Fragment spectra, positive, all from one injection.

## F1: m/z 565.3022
272.1518 999 C16H20N2O2+•
271.1441 483 C16H19N2O2+
565.3026 300 C31H41N4O6+ (precursor)
180.1021 126 C10H14NO2+
440.2186 119 C24H30N3O5+
262.0856 113 C17H12NO2+
273.1551 63
397.2367 56
126.0913 29
213.1390 26
Tentative composition C31H41N4O6+. (p = 0.58). tR 179 s.

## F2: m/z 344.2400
60.0449 999 C2H6NO+
327.0975 664
158.1178 530 C8H16NO2+
344.2440 445 C18H34NO5+ (precursor)
309.0865 360
211.1330 193 C12H19O3+
99.0805 138 C6H11O+
81.0701 137 C6H9+
299.1020 130
86.0966 120 C5H12N+
83.0857 111 C6H11+
126.0914 102 C7H12NO+
125.0962 97 C8H13O+
140.1070 93 C8H14NO+
95.0856 92 C7H11+
196.1334 92 C11H18NO2+
326.2323 81 C18H32NO4+ loss of H2O
291.1958 80 C18H27O3+ loss of 2 H2O + NH3
Tentative composition C18H34NO5+. A better scan would help confirm this. (p = 0.76). tR 180 s.

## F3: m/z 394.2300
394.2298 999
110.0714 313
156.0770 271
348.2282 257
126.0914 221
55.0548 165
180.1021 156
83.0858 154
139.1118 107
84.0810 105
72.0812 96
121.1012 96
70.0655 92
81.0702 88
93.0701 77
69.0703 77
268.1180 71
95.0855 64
Small ions: 95.0855 C7H11+, 93.0701 C7H9+, 84.0810 C5H10N+, 83.0858 C6H11+, 81.0702 C6H9+, 72.0812 C4H10N+, 70.0655 C4H8N+, 69.0703 C5H9+, 55.0548 C4H7+. Possible markers: 84.0810 (lysine or pipecolate immonium), 70.0655 (proline immonium). tR 180 s.

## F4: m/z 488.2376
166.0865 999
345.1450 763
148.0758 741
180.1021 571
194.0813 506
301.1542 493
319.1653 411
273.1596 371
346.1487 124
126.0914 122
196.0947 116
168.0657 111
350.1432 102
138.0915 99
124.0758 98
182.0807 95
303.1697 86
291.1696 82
Formula candidates: C23H39NO8P+ 0.46; C25H34N3O7+ 0.24. tR 180 s.

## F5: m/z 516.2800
225.1237 999
180.1021 370 C10H14NO2+
391.1981 231 C18H31O9+
82.0654 197 C5H8N+
224.0893 164
89.0599 161 C4H9O2+
126.0915 154 C7H12NO+
391.1443 146
516.2861 138 C25H42NO10+ (precursor)
358.1769 124
116.0708 115 C5H10NO2+
83.0857 105 C6H11+
211.1078 96
182.0932 87
101.0598 86 C5H9O2+
210.1121 86 C11H16NO3+
55.0548 77 C4H7+
70.0655 76 C4H8N+
Tentative composition C25H42NO10+. This ion alone may not settle the call. (p = 0.56). tR 181 s.

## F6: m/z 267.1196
267.1212 999 C12H20NaO5+ (precursor)
203.1067 556
149.0963 536 C10H13O+
207.1018 393 C12H15O3+ loss of H5NaO2
165.0548 332 C9H9O3+
231.1018 254
221.1176 244
101.0235 230 C4H5O3+
189.0911 211 C12H13O2+ loss of H7NaO3
249.1122 148
55.0184 138 C3H3O+
211.0603 119
163.1119 89 C11H15O+
107.0856 80 C8H11+
153.0548 80 C8H9O3+
185.0963 67
121.0648 62 C8H9O+
193.0495 62
C12H20NaO5+; most likely C12H20O5 as [M+Na]+. No structure assigned. A better scan would help confirm this. (p = 0.77). tR 181 s.

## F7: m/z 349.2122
224.1284 999 C12H18NO3+
206.1178 538 C12H16NO2+
164.1072 510 C10H14NO+
166.0864 213 C9H12NO2+
180.1020 146 C10H14NO2+
126.0914 109 C7H12NO+
83.0857 77 C6H11+
349.2085 51 C19H29N2O4+ (precursor)
225.1319 51
224.0923 45 C11H14NO4+
55.0548 34
289.1904 31
207.1215 26
192.1018 25
150.0914 21
196.0969 21
The ion is C19H29N2O4+. A better scan would help confirm this. (p = 0.91). tR 182 s.

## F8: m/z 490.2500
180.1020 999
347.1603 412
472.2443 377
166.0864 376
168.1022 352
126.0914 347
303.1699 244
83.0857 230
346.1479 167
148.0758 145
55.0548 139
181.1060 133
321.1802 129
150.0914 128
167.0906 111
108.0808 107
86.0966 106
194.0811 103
Small ions: 108.0808 C7H10N+, 86.0966 C5H12N+, 83.0857 C6H11+, 55.0548 C4H7+. tR 183 s.

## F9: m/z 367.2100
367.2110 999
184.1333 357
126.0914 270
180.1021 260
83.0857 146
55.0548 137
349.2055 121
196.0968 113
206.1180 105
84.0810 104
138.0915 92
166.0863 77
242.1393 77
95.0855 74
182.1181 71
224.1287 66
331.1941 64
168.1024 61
Small ions: 95.0855 C7H11+, 84.0810 C5H10N+, 83.0857 C6H11+, 55.0548 C4H7+. Possible markers: 84.0810 (lysine or pipecolate immonium). tR 183 s.

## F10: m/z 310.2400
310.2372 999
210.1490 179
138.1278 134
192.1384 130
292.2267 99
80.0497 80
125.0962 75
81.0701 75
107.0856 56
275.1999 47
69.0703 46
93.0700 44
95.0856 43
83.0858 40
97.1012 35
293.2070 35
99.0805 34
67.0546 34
Small ions: 138.1278 C9H16N+, 107.0856 C8H11+, 97.1012 C7H13+, 95.0856 C7H11+, 93.0700 C7H9+, 83.0858 C6H11+, 81.0701 C6H9+, 80.0497 C5H6N+, 69.0703 C5H9+, 67.0546 C5H7+. tR 183 s.

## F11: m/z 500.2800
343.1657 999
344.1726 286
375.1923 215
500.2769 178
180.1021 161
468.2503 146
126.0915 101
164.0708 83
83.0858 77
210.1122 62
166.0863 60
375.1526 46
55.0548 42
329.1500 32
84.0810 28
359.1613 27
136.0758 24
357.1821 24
Small ions: 83.0858 C6H11+. Formula candidates: C25H43NO7P+ 0.10. tR 183 s.

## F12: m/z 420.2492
234.1491 999 C14H20NO2+
60.0449 440 C2H6NO+
128.0707 309 C6H10NO2+
168.1021 292 C9H14NO2+
174.1279 276 C12H16N+
293.1854 182 C16H25N2O3+
359.2335 176 C21H31N2O3+ loss of CH3NO2
126.0915 167 C7H12NO+
229.1437 164 C12H21O4+
253.1336 155
420.2479 152 C22H34N3O5+ (precursor)
83.0857 106 C6H11+
216.1386 98 C14H18NO+
84.0810 96 C5H10N+
180.1020 75 C10H14NO2+
160.1334 68 C8H18NO2+
295.1420 64
235.1523 57
Tentative composition C22H34N3O5+. A better scan would help confirm this. (p = 0.73). tR 184 s.

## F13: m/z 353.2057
164.0707 999 C9H10NO2+
182.0813 662 C9H12NO3+
136.0758 105 C8H10NO+
126.0913 49 C7H12NO+
165.0742 39
183.0847 29
83.0857 25
Tentative composition C18H29N2O5+. (p = 0.71). tR 184 s.

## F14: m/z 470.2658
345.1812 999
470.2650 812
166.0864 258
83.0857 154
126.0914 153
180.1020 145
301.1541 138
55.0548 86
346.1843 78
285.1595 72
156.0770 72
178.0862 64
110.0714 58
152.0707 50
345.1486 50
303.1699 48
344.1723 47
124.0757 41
Small ions: 83.0857 C6H11+, 55.0548 C4H7+. tR 184 s.

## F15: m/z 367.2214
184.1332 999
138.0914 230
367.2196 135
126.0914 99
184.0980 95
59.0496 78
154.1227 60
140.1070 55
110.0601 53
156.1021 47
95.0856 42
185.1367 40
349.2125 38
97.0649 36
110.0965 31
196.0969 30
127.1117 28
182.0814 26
Formula candidates: C19H31N2O5+ 0.85. If right, neutral C19H30N2O5, [M+H]+. Assuming C19H31N2O5+: fragment formulas: 184.1332 C10H18NO2+, 184.0980 C9H14NO3+, 156.1021 C8H14NO2+, 154.1227 C9H16NO+, 140.1070 C8H14NO+, 138.0914 C8H12NO+, 126.0914 C7H12NO+, 110.0601 C6H8NO+, 95.0856 C7H11+, 59.0496 C3H7O+. tR 185 s.

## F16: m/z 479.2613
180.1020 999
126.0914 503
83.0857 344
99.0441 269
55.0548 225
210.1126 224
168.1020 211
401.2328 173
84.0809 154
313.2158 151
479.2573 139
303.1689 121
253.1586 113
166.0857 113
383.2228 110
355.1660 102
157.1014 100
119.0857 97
Small ions: 157.1014 C12H13+, 119.0857 C9H11+, 84.0809 C5H10N+, 83.0857 C6H11+, 55.0548 C4H7+. Possible markers: 84.0809 (lysine or pipecolate immonium). tR 185 s.

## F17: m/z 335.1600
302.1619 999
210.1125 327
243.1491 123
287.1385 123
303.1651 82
The ion is C17H23N2O5+. A better scan would help confirm this. tR 185 s.

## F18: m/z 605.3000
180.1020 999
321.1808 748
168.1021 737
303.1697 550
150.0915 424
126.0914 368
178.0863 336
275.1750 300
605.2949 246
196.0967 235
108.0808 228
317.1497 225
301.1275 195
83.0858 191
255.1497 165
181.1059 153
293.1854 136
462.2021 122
Small ions: 108.0808 C7H10N+, 83.0858 C6H11+. tR 186 s.

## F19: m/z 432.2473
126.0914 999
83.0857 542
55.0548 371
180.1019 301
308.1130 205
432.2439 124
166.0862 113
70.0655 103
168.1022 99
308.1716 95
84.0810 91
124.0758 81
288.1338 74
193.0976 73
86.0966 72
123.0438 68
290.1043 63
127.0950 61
Small ions: 86.0966 C5H12N+, 84.0810 C5H10N+, 83.0857 C6H11+, 70.0655 C4H8N+, 55.0548 C4H7+. Formula candidates: C23H34N3O5+ 0.28. tR 186 s.

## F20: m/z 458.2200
166.0323 999 C8H8NOS+
301.1178 551
333.1450 321
194.1176 311 C11H16NO2+
126.0915 245 C7H12NO+
180.1021 218 C10H14NO2+
332.1874 189
206.1178 184 C12H16NO2+
168.1021 178 C9H14NO2+
83.0857 156 C6H11+
140.0343 133 C6H6NO3+
331.1845 125
166.0863 95 C9H12NO2+
55.0548 82 C4H7+
293.1859 79
84.0810 78 C5H10N+
220.0974 77 C12H14NO3+
264.1224 69 C14H18NO4+
Tentative composition C22H36NO7S+. This ion alone may not settle the call. (p = 0.61). tR 186 s.

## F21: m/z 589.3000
180.1020 999 C10H14NO2+
421.2363 671
297.1598 519 C18H21N2O2+
589.2998 424 C33H41N4O6+ (precursor)
406.2129 305 C24H28N3O3+
271.1441 284 C16H19N2O2+
420.2288 176 C25H30N3O3+
126.0914 163 C7H12NO+
464.2173 127 C26H30N3O5+
168.1021 122 C9H14NO2+
206.0814 101 C11H12NO3+
298.1658 99
84.0809 97 C5H10N+
83.0857 93 C6H11+
181.1056 90
303.1704 88 C17H23N2O3+
422.2396 85
465.2247 82 C28H33O6+
Tentative composition C33H41N4O6+. (p = 0.73). tR 187 s.
Chance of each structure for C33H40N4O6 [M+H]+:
- 0.14 C=CC1=C(C)C(CC2=NC(=Cc3[nH]c(CC4NC(=O)C(C)=C4CC)c(C)c3CCC(=O)O)C(CCC(=O)O)=C2C)NC1=O
- 0.86 other

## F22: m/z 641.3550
321.1808 999 C17H25N2O4+
168.1021 772 C9H14NO2+
303.1699 608 C17H23N2O3+
150.0915 415 C9H12NO+
178.0864 405 C10H12NO2+
196.0969 400 C10H14NO3+
275.1751 349 C16H23N2O2+
126.0914 220 C7H12NO+
108.0808 213 C7H10N+
180.1020 209 C10H14NO2+
293.1855 137 C16H25N2O3+
210.1125 113 C11H16NO3+
83.0857 82 C6H11+
484.2445 66 C26H34N3O6+
516.3068 61 C28H42N3O6+
322.1841 53
136.0757 47 C8H10NO+
233.1649 40 C14H21N2O+
Tentative composition C34H49N4O8+. This ion alone may not settle the call. (p = 0.77). tR 188 s.

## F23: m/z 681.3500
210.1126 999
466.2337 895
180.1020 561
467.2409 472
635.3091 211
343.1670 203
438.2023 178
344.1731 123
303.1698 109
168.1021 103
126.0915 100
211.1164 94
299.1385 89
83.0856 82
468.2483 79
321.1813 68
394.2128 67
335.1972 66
Neutral losses: C2H6O to 635.3091. Small ions: 83.0856 C6H11+. tR 189 s.

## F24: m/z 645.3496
377.1711 999 C19H25N2O6+
180.1021 639 C10H14NO2+
502.2550 529 C26H36N3O7+
466.2343 189
126.0915 186 C7H12NO+
210.1127 151 C11H16NO3+
359.1608 147 C19H23N2O5+
484.2445 139 C26H34N3O6+
303.1693 122 C17H23N2O3+
83.0857 118 C6H11+
196.0966 113 C10H14NO3+
168.1021 99 C9H14NO2+
166.0863 98 C9H12NO2+
343.1656 89 C19H23N2O4+
121.0284 88 C7H5O2+
301.1541 87 C17H21N2O3+
591.3184 79 C33H43N4O6+ loss of 3 H2O
164.0707 76 C9H10NO2+
C33H49N4O9+; most likely C33H48N4O9 as [M+H]+. No structure assigned. (p = 0.74). tR 189 s.

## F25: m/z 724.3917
474.2236 999 C24H32N3O7+
724.3926 533 C38H54N5O9+ (precursor)
599.3079 510
345.1813 417 C19H25N2O4+
180.1020 362 C10H14NO2+
108.0808 315 C7H10N+
307.1285 304 C15H19N2O5+
166.0864 298 C9H12NO2+
134.0965 199 C9H12N+
126.0914 160 C7H12NO+
83.0857 153 C6H11+
285.1596 151 C17H21N2O2+
309.1434 143 C15H21N2O5+
152.0707 142 C8H10NO2+
178.0865 141 C10H12NO2+
160.0759 135 C10H10NO+
303.1695 119 C17H23N2O3+
327.1697 86 C19H23N2O3+
Tentative composition C38H54N5O9+. (p = 0.50). tR 190 s.

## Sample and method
Organism or sample type: Homo sapiens
MS platform: Q Exactive
Preparation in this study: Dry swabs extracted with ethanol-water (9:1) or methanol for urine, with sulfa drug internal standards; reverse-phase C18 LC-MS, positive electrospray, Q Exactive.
Sample metadata: material: feces; method: C18 positive ESI, Q Exactive; extract: ethanol-water (9:1); clinical group: healthy
Dataset: Amerindians UrbanizationGradient
Keywords: feces, urine, skin, urban
